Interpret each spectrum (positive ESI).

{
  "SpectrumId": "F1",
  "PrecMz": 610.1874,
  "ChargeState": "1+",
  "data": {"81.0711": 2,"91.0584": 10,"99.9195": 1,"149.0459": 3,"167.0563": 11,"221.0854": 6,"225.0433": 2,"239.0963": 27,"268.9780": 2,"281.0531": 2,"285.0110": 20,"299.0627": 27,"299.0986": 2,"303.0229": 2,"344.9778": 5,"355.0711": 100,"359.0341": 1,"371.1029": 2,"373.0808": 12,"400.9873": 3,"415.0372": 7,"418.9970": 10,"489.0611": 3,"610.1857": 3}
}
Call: Likely siloxane background ion. It comes off at 502 s. Energy setting: 25.

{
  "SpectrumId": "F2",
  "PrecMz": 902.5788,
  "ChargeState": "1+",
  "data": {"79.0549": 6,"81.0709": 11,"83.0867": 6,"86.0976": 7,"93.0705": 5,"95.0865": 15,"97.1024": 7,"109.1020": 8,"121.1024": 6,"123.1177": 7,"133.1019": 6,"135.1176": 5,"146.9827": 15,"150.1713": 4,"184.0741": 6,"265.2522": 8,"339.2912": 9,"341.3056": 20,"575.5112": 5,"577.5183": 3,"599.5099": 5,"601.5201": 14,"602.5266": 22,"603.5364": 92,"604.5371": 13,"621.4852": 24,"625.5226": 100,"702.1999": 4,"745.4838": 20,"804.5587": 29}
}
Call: Tentative composition C47H85NO13P+. The spectrum may be mixed. It comes off at 502 s. Energy setting: 25.

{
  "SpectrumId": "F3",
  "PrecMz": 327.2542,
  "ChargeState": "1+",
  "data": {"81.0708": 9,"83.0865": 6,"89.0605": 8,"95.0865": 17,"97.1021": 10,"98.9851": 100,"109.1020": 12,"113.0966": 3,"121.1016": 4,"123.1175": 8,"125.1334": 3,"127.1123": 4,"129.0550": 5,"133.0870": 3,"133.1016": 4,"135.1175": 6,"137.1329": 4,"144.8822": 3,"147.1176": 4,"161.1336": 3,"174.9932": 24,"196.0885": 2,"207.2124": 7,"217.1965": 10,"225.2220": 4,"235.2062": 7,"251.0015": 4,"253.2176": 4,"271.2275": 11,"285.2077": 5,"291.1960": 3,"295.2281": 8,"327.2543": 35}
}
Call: Composition C19H35O4+; not identified further. This scan alone may not settle the call. Some main peaks are unassigned, so the spectrum may be mixed. It comes off at 503 s. Energy setting: 25.

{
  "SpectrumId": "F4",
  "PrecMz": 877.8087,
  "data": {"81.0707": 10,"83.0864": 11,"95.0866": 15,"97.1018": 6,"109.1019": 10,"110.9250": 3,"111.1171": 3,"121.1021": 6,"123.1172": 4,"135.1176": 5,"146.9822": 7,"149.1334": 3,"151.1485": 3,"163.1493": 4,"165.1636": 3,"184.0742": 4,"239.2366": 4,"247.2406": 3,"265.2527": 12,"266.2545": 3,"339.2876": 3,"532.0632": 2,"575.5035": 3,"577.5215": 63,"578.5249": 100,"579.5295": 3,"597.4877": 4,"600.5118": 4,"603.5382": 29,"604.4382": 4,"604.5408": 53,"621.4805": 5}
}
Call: Composition C55H106NO6+; not identified further. What was isolated is the M+1 isotope of that ion. It comes off at 503 s. Energy setting: 25.

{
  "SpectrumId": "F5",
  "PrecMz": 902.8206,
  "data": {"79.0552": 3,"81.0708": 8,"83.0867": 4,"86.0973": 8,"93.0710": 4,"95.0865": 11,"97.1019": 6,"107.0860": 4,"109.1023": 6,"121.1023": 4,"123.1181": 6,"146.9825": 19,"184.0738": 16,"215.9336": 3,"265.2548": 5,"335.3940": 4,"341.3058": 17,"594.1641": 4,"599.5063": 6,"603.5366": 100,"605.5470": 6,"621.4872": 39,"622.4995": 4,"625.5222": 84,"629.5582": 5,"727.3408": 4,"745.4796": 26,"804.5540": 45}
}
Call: Composition C57H108NO6+; not identified further. The spectrum may be mixed. It comes off at 503 s. Energy setting: 25.

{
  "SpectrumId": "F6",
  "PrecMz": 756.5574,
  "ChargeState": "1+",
  "data": {"86.0974": [4, "C5H12N+"],"125.0006": 2,"184.0742": [100, "C5H15NO4P+"],"756.5570": [5, "precursor"]}
}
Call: Ion C42H79NO8P+, likely [M+H]+ of C42H78NO8P; structure open. Class: Glycerophospholipids. It comes off at 504 s. Energy setting: 25.

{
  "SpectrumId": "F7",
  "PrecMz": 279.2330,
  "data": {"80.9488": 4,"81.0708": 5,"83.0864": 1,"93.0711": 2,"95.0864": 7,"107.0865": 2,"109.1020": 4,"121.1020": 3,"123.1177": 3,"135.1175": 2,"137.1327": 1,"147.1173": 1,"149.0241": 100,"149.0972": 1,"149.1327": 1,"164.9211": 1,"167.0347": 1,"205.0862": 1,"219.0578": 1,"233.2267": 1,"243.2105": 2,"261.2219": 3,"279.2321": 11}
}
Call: Composition C18H31O2+; not identified further. This scan alone may not settle the call. Some main peaks are unassigned, so the spectrum may be mixed. The spectrum may be mixed. It comes off at 504 s. Energy setting: 25.

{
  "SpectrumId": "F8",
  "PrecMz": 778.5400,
  "data": {"79.9308": 2,"86.0974": [21, "C5H12N+"],"91.1138": 2,"117.9666": 2,"146.9824": [61, "C2H5NaO4P+"],"148.8622": 2,"184.0746": 4,"311.7579": 1,"362.3916": 2,"372.8542": 2,"463.2294": 3,"492.0901": 2,"573.4905": 23,"595.4728": 100,"719.4657": [53, "C39H69NaO8P+ loss of C3H9N"],"778.5393": [59, "precursor"]}
}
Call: Tentative composition C42H78NNaO8P+. Class: Glycerophospholipids. It comes off at 504 s. Energy setting: 25.

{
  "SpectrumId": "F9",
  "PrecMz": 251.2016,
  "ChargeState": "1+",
  "data": {"79.0552": [10, "C6H7+"],"81.0706": [28, "C6H9+"],"83.0865": [7, "C6H11+"],"85.0659": [8, "C5H9O+"],"93.0708": [12, "C7H9+"],"95.0506": [6, "C6H7O+"],"95.0866": [26, "C7H11+"],"98.9850": 100,"99.0813": [8, "C6H11O+"],"107.0865": [16, "C8H11+"],"109.1020": [19, "C8H13+"],"113.0973": [6, "C7H13O+"],"119.0862": [10, "C9H11+"],"121.1022": [17, "C9H13+"],"123.1175": [9, "C9H15+"],"131.0870": [7, "C10H11+"],"133.1022": [9, "C10H13+"],"135.0815": [12, "C9H11O+"],"135.1176": [11, "C10H15+"],"137.0966": [8, "C9H13O+"],"147.1176": [7, "C11H15+"],"149.0968": [10, "C10H13O+"],"149.1335": [7, "C11H17+"],"151.1121": [6, "C10H15O+"],"161.1338": [6, "C12H17+ loss of C4H10O2"],"169.1597": [6, "C11H21O+ loss of C5H6O"],"173.1331": [7, "C13H17+ loss of C3H10O2"],"174.9933": 6,"189.1644": 6,"191.1805": [6, "C14H23+ loss of C2H4O2"],"205.1237": 7,"215.1813": [21, "C16H23+ loss of 2 H2O"],"233.1539": 8,"233.1906": 23,"241.9877": 13,"251.2020": [62, "precursor"]}
}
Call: Composition C16H27O2+; not identified further. It comes off at 505 s. Energy setting: 25.

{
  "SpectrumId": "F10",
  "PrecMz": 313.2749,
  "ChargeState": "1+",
  "data": {"81.0709": [22, "C6H9+"],"83.0865": [23, "C6H11+"],"85.0658": [6, "C5H9O+"],"85.1022": [12, "C6H13+"],"90.9774": 19,"93.0709": [6, "C7H9+"],"95.0864": [30, "C7H11+"],"97.1023": [24, "C7H13+"],"107.0869": [7, "C8H11+"],"109.1022": [25, "C8H13+"],"111.1178": [16, "C8H15+"],"119.0864": [7, "C9H11+"],"121.1024": [11, "C9H13+"],"123.1178": [16, "C9H15+"],"125.1337": [6, "C9H17+"],"133.1019": [7, "C10H13+"],"135.1180": [9, "C10H15+"],"137.1337": [12, "C10H17+"],"139.1129": [6, "C9H15O+"],"141.1283": [7, "C9H17O+"],"155.1437": [5, "C10H19O+"],"161.1326": 8,"175.1492": 7,"207.2122": [9, "C15H27+"],"217.1959": 19,"225.2234": [7, "C15H29O+ loss of C4H8O2"],"235.2070": [12, "C16H27O+ loss of C3H10O2"],"245.2281": [7, "C18H29+ loss of CH8O3"],"249.2224": 8,"253.2172": 10,"263.2383": [6, "C18H31O+ loss of CH6O2"],"271.1959": 6,"271.2272": 55,"277.2183": 26,"295.2280": 24,"313.2751": [100, "precursor"]}
}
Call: Composition C19H37O3+; not identified further. It comes off at 505 s. Energy setting: 25.

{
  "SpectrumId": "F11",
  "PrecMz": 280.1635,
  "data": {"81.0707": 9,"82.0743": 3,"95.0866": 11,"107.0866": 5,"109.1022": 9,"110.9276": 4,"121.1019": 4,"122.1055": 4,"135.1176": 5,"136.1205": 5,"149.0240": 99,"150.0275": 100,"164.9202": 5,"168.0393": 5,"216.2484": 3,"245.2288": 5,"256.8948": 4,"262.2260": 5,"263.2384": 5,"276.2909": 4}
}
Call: Composition C16H23O4+; not identified further. Class: Benzene and substituted derivatives. What was isolated is the M+1 isotope of that ion. It comes off at 506 s. Energy setting: 25.

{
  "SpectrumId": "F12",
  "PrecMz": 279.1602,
  "data": {"80.9488": 4,"81.0708": 4,"93.0707": 1,"95.0865": [5, "C7H11+"],"107.0862": 1,"109.1021": 3,"121.1020": 2,"123.1176": 2,"135.1175": 2,"137.1331": 1,"149.0241": [100, "C8H5O3+"],"149.0965": 1,"164.9217": 1,"167.0345": 2,"205.0866": 1,"219.0576": 1,"243.2118": 2,"261.2214": 3}
}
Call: Ion C16H23O4+, likely [M+H]+ of C16H22O4; structure open. Class: Benzene and substituted derivatives. It comes off at 506 s. Energy setting: 25.
Ranked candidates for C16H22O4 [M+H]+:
Dibutyl phthalate, CCCCOC(=O)c1ccccc1C(=O)OCCCC, p=0.30
Diisobutyl phthalate, CC(C)COC(=O)c1ccccc1C(=O)OCC(C)C, p=0.07
MEHP, CCCCC(CC)COC(=O)c1ccccc1C(=O)O, p=0.05
none of these, p=0.58

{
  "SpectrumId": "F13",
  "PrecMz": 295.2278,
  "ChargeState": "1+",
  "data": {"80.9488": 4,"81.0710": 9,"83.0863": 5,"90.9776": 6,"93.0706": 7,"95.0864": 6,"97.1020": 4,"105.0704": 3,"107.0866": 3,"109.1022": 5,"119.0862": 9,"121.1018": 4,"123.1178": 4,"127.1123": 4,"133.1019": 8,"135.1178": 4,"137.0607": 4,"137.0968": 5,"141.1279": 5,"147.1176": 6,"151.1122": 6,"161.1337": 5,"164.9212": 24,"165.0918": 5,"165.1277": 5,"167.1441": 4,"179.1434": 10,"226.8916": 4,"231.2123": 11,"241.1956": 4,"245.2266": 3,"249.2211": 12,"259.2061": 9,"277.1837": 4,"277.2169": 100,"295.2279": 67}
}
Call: Composition C18H31O3+; not identified further. It comes off at 506 s. Energy setting: 25.

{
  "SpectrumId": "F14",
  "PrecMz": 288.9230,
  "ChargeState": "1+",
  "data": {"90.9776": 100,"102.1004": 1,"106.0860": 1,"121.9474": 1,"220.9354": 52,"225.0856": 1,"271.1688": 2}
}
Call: Likely inorganic or metal-containing ion. This scan alone may not settle the call. It comes off at 507 s. Energy setting: 25.

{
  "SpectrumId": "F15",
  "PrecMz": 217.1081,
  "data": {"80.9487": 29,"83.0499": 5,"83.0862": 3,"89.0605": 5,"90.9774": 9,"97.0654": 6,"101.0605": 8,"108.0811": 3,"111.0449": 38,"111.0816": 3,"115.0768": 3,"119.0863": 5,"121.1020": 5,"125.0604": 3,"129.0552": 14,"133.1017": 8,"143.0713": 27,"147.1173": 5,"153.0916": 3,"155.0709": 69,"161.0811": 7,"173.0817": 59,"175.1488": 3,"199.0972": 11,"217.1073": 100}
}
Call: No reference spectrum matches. No formula scored well. Neutral losses: H2O to 199.0972. Small ions: 143.0713 C7H11O3+, 125.0604 C7H9O2+, 111.0449 C6H7O2+, 101.0605 C5H9O2+, 97.0654 C6H9O+, 89.0605 C4H9O2+, 83.0499 C5H7O+. It comes off at 507 s. Energy setting: 25.

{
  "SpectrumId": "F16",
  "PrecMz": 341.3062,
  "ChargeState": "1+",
  "data": {"80.9490": 17,"81.0709": [22, "C6H9+"],"83.0865": [31, "C6H11+"],"85.1023": [10, "C6H13+"],"90.9774": 16,"95.0864": [34, "C7H11+"],"97.1021": [41, "C7H13+"],"109.1020": [41, "C8H13+"],"111.1177": [17, "C8H15+"],"121.1020": [14, "C9H13+"],"123.1176": [28, "C9H15+"],"137.1326": 13,"141.1278": [15, "C9H17O+"],"149.1338": [12, "C11H17+"],"155.1444": [20, "C10H19O+"],"164.9214": 11,"165.1281": [11, "C11H17O+"],"204.9564": 11,"235.2449": [13, "C17H31+"],"245.2281": [22, "C18H29+ loss of C3H12O3"],"253.2531": 21,"263.2390": [41, "C18H31O+ loss of C3H10O2"],"267.1972": 11,"279.2344": [10, "C18H31O2+ loss of C3H10O"],"281.2491": [25, "C18H33O2+ loss of C3H8O"],"299.2596": [100, "C18H35O3+ loss of C3H6"]}
}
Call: Ion C21H41O3+, likely [M+H]+ of C21H40O3; structure open. It comes off at 508 s. Energy setting: 25.

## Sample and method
Sample origin: Mus musculus
MS platform: Thermo Q Exactive Plus Orbitrap
Treatment: normal diet
Time: 16 weeks
Method: positive mode, reversed phase C18
Material: liver
Genotype: LBP overexpression knock-in (LBP KI/KI)
Sample: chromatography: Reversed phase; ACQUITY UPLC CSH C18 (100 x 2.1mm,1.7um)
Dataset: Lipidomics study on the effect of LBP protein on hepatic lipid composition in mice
